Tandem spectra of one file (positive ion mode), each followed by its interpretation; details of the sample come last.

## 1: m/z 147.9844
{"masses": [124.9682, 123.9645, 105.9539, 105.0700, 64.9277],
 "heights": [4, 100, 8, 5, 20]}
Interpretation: Reads as inorganic or metal-containing ion. RT 410 s.

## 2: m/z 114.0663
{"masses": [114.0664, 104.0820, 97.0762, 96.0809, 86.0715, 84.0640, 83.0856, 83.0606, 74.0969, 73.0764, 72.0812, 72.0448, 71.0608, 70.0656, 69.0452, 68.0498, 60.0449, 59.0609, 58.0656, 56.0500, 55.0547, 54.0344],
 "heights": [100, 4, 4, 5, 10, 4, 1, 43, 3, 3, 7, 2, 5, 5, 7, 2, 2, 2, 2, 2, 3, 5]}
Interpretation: Likely formula C4H7N3O ([M+H]+, ion C4H8N3O+). RT 411 s.

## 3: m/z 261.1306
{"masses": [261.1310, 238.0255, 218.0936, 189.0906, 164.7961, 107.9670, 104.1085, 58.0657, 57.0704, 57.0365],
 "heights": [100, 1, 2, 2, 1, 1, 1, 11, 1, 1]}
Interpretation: The ion is C10H22NaO6+. This ion alone may not settle the call. RT 412 s.

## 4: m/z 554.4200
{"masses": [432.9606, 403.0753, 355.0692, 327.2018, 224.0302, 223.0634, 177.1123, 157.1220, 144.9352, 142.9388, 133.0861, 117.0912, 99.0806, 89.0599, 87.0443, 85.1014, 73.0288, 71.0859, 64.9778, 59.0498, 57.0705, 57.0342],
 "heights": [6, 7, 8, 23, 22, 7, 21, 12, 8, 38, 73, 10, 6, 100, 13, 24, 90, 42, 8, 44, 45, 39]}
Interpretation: Fragments with one fitting formula: 133.0861 C6H13O3+, 117.0912 C6H13O2+, 99.0806 C6H11O+, 89.0599 C4H9O2+, 87.0443 C4H7O2+, 85.1014 C6H13+, 73.0288 C3H5O2+, 71.0859 C5H11+, 59.0498 C3H7O+, 57.0705 C4H9+, 57.0342 C3H5O+. Commonly read as 133.0861 (polyethylene glycol unit), 89.0599 (polyethylene glycol unit), though other structures fit. Formula: undetermined. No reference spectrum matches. RT 413 s.

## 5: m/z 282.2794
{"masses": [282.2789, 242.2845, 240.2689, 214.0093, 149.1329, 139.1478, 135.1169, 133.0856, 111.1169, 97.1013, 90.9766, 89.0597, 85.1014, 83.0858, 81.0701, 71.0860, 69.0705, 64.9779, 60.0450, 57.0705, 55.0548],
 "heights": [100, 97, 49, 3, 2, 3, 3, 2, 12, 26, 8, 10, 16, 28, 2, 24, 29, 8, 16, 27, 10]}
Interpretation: Tentative composition C18H36NO+. May be an in-source fragment. RT 414 s.
Peak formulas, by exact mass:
- 282.2789 = C18H36NO+ (precursor)
- 240.2689 = C16H34N+
- 111.1169 = C8H15+
- 97.1013 = C7H13+
- 85.1014 = C6H13+
- 83.0858 = C6H11+
- 71.0860 = C5H11+
- 69.0705 = C5H9+
- 60.0450 = C2H6NO+
- 57.0705 = C4H9+
- 55.0548 = C4H7+

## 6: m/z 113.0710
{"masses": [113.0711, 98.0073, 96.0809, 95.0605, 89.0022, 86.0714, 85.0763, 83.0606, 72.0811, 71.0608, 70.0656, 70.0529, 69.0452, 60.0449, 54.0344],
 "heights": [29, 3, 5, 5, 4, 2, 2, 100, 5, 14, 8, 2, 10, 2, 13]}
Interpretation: Likely formula C5H8N2O ([M+H]+, ion C5H9N2O+). RT 414 s.
Peak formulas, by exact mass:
- 113.0711 = C5H9N2O+ (precursor)
- 95.0605 = C5H7N2+
- 83.0606 = C4H7N2+
- 71.0608 = C3H7N2+
- 70.0656 = C4H8N+
- 69.0452 = C3H5N2+
- 54.0344 = C3H4N+

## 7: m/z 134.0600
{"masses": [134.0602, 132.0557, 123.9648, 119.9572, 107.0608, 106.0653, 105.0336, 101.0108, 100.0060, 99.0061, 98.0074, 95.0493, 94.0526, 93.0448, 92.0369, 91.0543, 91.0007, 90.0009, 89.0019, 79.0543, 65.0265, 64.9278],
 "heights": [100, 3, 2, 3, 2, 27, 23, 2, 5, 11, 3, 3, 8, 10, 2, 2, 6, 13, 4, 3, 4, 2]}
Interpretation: Likely formula C8H7NO ([M+H]+, ion C8H8NO+). RT 415 s.
Ranked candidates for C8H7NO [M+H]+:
- 0.31 2-Oxindole, O=C1Cc2ccccc2N1
- 0.10 Isoindolin-1-one, OC1=NCc2ccccc21
- 0.09 3-hydroxyindole, Oc1c[nH]c2ccccc12
- 0.50 none of these
Peak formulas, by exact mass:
- 106.0653 = C7H8N+
- 105.0336 = C7H5O+
- 91.0543 = C7H7+
- 79.0543 = C6H7+
- 65.0265 = C4H3N+•

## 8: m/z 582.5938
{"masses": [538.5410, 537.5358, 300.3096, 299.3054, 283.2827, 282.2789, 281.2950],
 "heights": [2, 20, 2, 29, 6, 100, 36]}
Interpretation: Likely N-[2-(hexadecanoylamino)ethyl]octadecanamide, CCCCCCCCCCCCCCCCCC(=O)NCCNC(=O)CCCCCCCCCCCCCCC or a close isomer (C36H72N2O2, [M+NH4]+). RT 416 s.
Ranked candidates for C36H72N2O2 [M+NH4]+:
- 0.71 N-[2-(hexadecanoylamino)ethyl]octadecanamide, CCCCCCCCCCCCCCCCCC(=O)NCCNC(=O)CCCCCCCCCCCCCCC
- 0.29 none of these
Peak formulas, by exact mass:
- 537.5358 = C34H69N2O2+
- 299.3054 = C18H39N2O+
- 282.2789 = C18H36NO+
- 281.2950 = C18H37N2+

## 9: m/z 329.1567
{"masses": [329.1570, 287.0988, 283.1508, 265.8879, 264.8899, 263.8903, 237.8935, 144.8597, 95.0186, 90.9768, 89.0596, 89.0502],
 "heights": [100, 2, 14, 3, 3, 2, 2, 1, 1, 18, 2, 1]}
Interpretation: Tentative composition C14H26NaO7+. This ion alone may not settle the call. RT 417 s.

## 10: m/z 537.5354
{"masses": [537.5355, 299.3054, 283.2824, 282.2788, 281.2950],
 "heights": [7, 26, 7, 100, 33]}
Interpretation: [M+H]+ of C34H68N2O2; a weak lead is N-[2-(hexadecanoylamino)ethyl]hexadecanamide, CCCCCCCCCCCCCCCC(=O)NCCNC(=O)CCCCCCCCCCCCCCC or something close to it. Likely class: Fatty Acyls. RT 417 s.
Ranked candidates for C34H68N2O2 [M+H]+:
- 0.68 N-[2-(hexadecanoylamino)ethyl]hexadecanamide, CCCCCCCCCCCCCCCC(=O)NCCNC(=O)CCCCCCCCCCCCCCC
- 0.32 none of these
Peak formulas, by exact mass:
- 537.5355 = C34H69N2O2+ (precursor)
- 299.3054 = C18H39N2O+
- 282.2788 = C18H36NO+
- 281.2950 = C18H37N2+

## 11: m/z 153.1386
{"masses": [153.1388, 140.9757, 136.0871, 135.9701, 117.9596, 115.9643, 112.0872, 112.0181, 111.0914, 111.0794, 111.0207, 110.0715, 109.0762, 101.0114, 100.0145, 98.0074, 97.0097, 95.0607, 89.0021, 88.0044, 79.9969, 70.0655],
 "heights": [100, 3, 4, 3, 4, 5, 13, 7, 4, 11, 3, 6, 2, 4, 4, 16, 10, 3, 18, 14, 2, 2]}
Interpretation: The ion is C9H17N2+. This ion alone may not settle the call. RT 417 s.

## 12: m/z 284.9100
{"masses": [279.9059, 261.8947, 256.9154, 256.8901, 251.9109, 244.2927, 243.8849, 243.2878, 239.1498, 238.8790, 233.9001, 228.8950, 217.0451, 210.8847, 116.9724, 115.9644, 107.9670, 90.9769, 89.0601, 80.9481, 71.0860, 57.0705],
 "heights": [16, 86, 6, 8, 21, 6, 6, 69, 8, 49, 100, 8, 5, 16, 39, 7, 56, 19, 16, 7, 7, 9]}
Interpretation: Reads as inorganic or metal-containing ion. RT 418 s.

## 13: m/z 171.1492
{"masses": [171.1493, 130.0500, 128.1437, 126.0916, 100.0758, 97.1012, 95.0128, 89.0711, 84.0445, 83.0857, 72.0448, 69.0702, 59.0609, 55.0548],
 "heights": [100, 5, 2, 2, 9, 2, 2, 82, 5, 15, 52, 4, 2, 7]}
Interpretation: [M+H]+ of C9H18N2O; a weak lead is 3-Cyclohexyl-1,1-dimethylurea, CN(C)C(=O)NC1CCCCC1 or something close to it. RT 419 s.
Ranked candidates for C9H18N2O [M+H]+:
- 0.45 3-Cyclohexyl-1,1-dimethylurea, CN(C)C(=O)NC1CCCCC1
- 0.55 none of these
Peak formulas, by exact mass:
- 171.1493 = C9H19N2O+ (precursor)
- 100.0758 = C5H10NO+
- 89.0711 = C3H9N2O+
- 84.0445 = C4H6NO+
- 83.0857 = C6H11+
- 72.0448 = C3H6NO+
- 69.0702 = C5H9+
- 55.0548 = C4H7+

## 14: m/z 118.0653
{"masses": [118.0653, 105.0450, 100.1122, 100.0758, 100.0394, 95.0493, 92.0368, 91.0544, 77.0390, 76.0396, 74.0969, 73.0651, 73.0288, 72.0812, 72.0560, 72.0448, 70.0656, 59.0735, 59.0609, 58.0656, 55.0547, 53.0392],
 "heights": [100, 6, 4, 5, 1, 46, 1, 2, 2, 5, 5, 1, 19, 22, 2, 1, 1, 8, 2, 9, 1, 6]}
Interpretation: The ion is C8H8N+. RT 419 s.

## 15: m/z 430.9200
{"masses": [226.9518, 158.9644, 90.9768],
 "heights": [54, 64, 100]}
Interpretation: Reads as inorganic or metal-containing ion. RT 419 s.

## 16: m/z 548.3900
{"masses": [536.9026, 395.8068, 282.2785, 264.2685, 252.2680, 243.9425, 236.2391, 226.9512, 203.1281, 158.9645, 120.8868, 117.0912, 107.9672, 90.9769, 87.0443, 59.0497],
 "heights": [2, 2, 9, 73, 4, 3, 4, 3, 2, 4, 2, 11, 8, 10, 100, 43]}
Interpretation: Fragments with one fitting formula: 117.0912 C6H13O2+, 87.0443 C4H7O2+, 59.0497 C3H7O+. Tentative formulas, best first: C27H54N3O8+ (score 0.34, explains 66%). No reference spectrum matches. RT 419 s.

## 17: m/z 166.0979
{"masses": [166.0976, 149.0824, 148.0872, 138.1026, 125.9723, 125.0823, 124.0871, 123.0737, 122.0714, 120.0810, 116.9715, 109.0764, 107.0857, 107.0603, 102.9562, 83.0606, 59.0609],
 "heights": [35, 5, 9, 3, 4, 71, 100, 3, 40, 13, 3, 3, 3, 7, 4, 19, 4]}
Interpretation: Likely formula C8H11N3O ([M+H]+, ion C8H12N3O+). RT 420 s.
Ranked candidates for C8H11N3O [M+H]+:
- 0.09 N-(2,5-dimethylpyrimidin-4-yl)acetamide, CC(=O)Nc1nc(C)ncc1C (in silico)
- 0.04 CC(=O)Nc1cnc(C)nc1C (in silico)
- 0.04 CC(=O)Nc1nc(C)cnc1C (in silico)
- 0.83 none of these
Peak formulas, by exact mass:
- 166.0976 = C8H12N3O+ (precursor)
- 148.0872 = C8H10N3+
- 124.0871 = C6H10N3+
- 122.0714 = C6H8N3+
- 107.0603 = C6H7N2+
- 83.0606 = C4H7N2+

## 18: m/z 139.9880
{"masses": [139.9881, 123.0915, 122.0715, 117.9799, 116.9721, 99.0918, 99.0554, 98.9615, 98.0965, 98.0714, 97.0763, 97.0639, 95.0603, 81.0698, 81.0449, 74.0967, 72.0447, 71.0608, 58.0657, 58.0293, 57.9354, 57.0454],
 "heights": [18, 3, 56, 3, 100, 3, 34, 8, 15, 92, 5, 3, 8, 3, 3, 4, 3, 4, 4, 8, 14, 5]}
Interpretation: Reads as inorganic or metal-containing ion. This scan alone may not settle the call. RT 424 s.

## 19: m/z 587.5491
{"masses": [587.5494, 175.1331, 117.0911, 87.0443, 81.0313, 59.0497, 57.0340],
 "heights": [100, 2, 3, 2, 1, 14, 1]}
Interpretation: [M+Na]+ of C36H72N2O2; a weak lead is N-[2-(hexadecanoylamino)ethyl]octadecanamide, CCCCCCCCCCCCCCCCCC(=O)NCCNC(=O)CCCCCCCCCCCCCCC or something close to it. This ion alone may not settle the call. RT 424 s.
Peak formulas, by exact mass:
- 587.5494 = C36H72N2NaO2+ (precursor)
- 117.0911 = C6H13O2+
- 87.0443 = C4H7O2+
- 81.0313 = C3H6NaO+
- 59.0497 = C3H7O+
- 57.0340 = C3H5O+

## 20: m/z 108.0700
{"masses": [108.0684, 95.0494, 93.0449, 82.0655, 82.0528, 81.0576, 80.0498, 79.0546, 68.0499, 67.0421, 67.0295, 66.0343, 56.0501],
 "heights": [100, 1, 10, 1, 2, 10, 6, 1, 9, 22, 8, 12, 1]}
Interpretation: Fragments with one fitting formula: 93.0449 C5H5N2+, 80.0498 C5H6N+, 68.0499 C4H6N+, 67.0295 C3H3N2+, 66.0343 C4H4N+. Formula: undetermined. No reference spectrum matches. RT 427 s.

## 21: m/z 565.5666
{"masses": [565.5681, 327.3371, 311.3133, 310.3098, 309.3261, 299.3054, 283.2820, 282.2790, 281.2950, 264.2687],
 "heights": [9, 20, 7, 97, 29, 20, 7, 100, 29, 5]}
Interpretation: Likely N-[2-(hexadecanoylamino)ethyl]octadecanamide, CCCCCCCCCCCCCCCCCC(=O)NCCNC(=O)CCCCCCCCCCCCCCC or a close isomer (C36H72N2O2, [M+H]+). Likely class: Fatty Acyls. RT 427 s.
Ranked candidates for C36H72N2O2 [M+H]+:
- 0.73 N-[2-(hexadecanoylamino)ethyl]octadecanamide, CCCCCCCCCCCCCCCCCC(=O)NCCNC(=O)CCCCCCCCCCCCCCC
- 0.27 none of these
Peak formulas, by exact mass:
- 565.5681 = C36H73N2O2+ (precursor)
- 327.3371 = C20H43N2O+
- 310.3098 = C20H40NO+
- 309.3261 = C20H41N2+
- 299.3054 = C18H39N2O+
- 282.2790 = C18H36NO+
- 281.2950 = C18H37N2+
- 264.2687 = C18H34N+

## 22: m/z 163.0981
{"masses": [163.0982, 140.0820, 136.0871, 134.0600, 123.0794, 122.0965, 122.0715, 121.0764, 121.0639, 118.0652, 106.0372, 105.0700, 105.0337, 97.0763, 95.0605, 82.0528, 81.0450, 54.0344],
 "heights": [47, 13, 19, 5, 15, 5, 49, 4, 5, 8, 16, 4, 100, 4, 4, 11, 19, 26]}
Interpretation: The ion is C8H11N4+. RT 427 s.
Peak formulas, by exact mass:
- 163.0982 = C8H11N4+ (precursor)
- 136.0871 = C7H10N3+
- 123.0794 = C6H9N3+•
- 122.0715 = C6H8N3+
- 121.0764 = C7H9N2+
- 81.0450 = C4H5N2+
- 54.0344 = C3H4N+

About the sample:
Source: Homo sapiens
Acquired on: Q Exactive
Method: C18 positive ESI, Q Exactive
Extract: methanol
Clinical group: healthy
Material: urine
Study: Amerindians UrbanizationGradient
